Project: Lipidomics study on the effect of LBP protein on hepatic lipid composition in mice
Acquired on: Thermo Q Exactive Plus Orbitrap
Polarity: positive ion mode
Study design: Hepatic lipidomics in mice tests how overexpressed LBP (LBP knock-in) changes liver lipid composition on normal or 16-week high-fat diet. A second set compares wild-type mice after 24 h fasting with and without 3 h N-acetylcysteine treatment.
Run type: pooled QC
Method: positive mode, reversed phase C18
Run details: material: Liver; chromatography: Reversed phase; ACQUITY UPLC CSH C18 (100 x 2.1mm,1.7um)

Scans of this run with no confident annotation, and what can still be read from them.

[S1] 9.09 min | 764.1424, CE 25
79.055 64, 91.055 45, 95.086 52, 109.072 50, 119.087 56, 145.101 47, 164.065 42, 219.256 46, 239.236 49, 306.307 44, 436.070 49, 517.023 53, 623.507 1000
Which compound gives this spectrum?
Small ions: 119.087 C9H11+, 95.086 C7H11+, 79.055 C6H7+. No confident formula. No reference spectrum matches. The spectrum may be mixed.

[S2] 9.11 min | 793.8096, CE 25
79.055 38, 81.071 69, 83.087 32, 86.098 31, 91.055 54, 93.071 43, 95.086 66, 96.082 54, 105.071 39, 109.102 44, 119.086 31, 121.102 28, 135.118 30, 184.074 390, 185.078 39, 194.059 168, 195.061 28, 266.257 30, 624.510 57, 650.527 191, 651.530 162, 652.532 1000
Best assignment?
Small ions: 96.082 C6H10N+, 95.086 C7H11+, 91.055 C7H7+, 81.071 C6H9+. No confident formula. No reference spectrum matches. The spectrum may be mixed.

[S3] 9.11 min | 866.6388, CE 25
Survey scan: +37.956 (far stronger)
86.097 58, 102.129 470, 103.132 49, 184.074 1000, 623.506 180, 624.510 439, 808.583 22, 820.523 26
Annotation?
Small ions: 102.129 C6H16N+, 86.097 C5H12N+. No confident formula. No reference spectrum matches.

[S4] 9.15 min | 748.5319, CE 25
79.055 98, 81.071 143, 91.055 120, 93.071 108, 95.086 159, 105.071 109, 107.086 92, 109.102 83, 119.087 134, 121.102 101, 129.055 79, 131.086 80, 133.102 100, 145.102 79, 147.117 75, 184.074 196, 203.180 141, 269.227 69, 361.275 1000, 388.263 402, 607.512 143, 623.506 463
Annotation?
Mass differences fit C2H8NO4P to 607.512. Small ions: 145.102 C11H13+, 133.102 C10H13+, 131.086 C10H11+, 129.055 C6H9O3+, 121.102 C9H13+, 119.087 C9H11+, 109.102 C8H13+, 107.086 C8H11+, 105.071 C8H9+, 95.086 C7H11+, 93.071 C7H9+, 91.055 C7H7+, 81.071 C6H9+, 79.055 C6H7+. No confident formula. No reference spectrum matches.

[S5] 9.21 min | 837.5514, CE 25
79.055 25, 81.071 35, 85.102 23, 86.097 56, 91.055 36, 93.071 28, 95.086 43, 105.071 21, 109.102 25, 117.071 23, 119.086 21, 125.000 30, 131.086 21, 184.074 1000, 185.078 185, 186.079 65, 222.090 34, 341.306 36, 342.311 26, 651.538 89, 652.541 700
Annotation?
Likely the lipid PS 40:6 (C46H78NO10P, [M+H]+). What was isolated is the M+1 isotope of that ion. (p = 0.89)

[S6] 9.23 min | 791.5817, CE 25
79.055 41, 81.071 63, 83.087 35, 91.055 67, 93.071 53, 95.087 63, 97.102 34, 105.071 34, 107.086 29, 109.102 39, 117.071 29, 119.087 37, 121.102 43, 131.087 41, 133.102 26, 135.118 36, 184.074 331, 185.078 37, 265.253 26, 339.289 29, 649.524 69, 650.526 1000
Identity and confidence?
Small ions: 95.087 C7H11+, 93.071 C7H9+, 91.055 C7H7+, 81.071 C6H9+. No confident formula. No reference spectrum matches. The spectrum may be mixed.

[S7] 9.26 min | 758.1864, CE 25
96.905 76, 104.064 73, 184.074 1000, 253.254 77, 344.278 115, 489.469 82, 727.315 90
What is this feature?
Ranked ion formulas (unconfirmed): C28H42NO19P2+ (score 0.17, explains 69%). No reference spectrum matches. The spectrum may be mixed.

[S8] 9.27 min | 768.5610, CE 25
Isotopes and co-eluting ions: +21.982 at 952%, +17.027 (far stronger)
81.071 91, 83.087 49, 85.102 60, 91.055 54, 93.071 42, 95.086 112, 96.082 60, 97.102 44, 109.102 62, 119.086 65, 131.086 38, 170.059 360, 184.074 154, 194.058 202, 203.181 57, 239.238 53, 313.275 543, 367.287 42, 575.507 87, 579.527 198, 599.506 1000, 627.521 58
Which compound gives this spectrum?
C43H79NO8P+; most likely C43H78NO8P as [M+H]+. No structure assigned. Class: Glycerophospholipids. (p = 0.92).
Peak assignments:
- 81.071 C6H9+
- 83.087 C6H11+
- 85.102 C6H13+
- 91.055 C7H7+
- 93.071 C7H9+
- 95.086 C7H11+
- 96.082 C6H10N+
- 97.102 C7H13+
- 109.102 C8H13+
- 119.086 C9H11+
- 170.059 C4H13NO4P+
- 184.074 C5H15NO4P+
- 194.058 C6H13NO4P+
- 203.181 C15H23+
- 239.238 C16H31O+
- 367.287 C22H39O4+
- 575.507 C37H67O4+
- 599.506 C39H67O4+
Candidates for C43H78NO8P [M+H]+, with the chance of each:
- CCCCCC=CCC=CCC=CCC=CCCCC(=O)OCC(COP(=O)(O)OCCN(C)C)OC(=O)CCCCCCCCCCCCCCC: 23%
- CCCCCC=CCC=CCC=CCC=CCCCC(=O)OC(COC(=O)CCCCCCCCCCCCCCC)COP(=O)(O)OCCN(C)C: 21%
- CCCCCC=CCC=CCCCCCCCC(=O)OCC(COP(=O)(O)OCCN(C)C)OC(=O)CCCCCCCC=CCC=CCCCCC: 3%
- none of these: 53%

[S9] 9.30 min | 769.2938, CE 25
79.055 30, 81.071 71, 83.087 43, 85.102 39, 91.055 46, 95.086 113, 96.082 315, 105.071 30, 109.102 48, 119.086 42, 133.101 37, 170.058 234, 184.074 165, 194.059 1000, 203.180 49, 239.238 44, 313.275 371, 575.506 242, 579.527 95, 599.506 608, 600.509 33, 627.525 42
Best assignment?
Small ions: 96.082 C6H10N+, 95.086 C7H11+, 81.071 C6H9+. No confident formula. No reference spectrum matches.

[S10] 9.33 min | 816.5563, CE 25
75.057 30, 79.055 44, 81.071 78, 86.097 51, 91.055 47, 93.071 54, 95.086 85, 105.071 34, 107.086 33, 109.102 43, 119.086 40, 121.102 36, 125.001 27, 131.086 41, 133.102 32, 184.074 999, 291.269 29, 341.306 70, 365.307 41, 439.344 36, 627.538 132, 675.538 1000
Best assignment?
The ion is C47H79NO8P+. Class: Glycerophospholipids. (p = 0.92).
Peak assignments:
- 79.055 C6H7+
- 81.071 C6H9+
- 86.097 C5H12N+
- 91.055 C7H7+
- 93.071 C7H9+
- 95.086 C7H11+
- 109.102 C8H13+
- 119.086 C9H11+
- 131.086 C10H11+
- 184.074 C5H15NO4P+
- 365.307 C23H41O3+
- 627.538 C41H71O4+

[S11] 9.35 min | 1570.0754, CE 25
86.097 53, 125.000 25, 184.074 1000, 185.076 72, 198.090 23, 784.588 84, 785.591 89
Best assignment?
Tentatively the lipid PE O-40:8 (C45H76NO7P, [2M+Na]+). This ion alone may not settle the call. (p = 0.64) The spectrum may be mixed.
Peak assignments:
- 86.097 C5H12N+
- 184.074 C9H12O4+•

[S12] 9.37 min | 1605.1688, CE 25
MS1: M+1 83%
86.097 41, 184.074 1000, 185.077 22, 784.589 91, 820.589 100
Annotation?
Tentative composition C90H164N3O16P2+.
Peak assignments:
- 86.097 C5H12N+

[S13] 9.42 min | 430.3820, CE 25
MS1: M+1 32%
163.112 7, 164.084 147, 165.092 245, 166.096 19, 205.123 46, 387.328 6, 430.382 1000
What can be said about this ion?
No confident formula. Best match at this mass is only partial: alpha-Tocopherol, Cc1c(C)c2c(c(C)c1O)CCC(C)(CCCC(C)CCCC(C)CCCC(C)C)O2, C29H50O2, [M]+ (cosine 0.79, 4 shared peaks).

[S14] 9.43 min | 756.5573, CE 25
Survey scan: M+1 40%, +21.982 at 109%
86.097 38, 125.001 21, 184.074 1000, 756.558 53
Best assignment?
C42H79NO8P+; most likely C42H78NO8P as [M+H]+. No structure assigned. (p = 0.93).
Peak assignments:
- 184.074 C5H15NO4P+
- 756.558 precursor

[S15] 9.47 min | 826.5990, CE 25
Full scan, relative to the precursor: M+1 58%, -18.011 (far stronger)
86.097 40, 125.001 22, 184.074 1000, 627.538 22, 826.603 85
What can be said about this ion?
Likely the lipid PC 38:4;O (C46H84NO9P, [M+H]+). (p = 0.79).
Peak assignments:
- 184.074 C5H15NO4P+
- 826.603 precursor
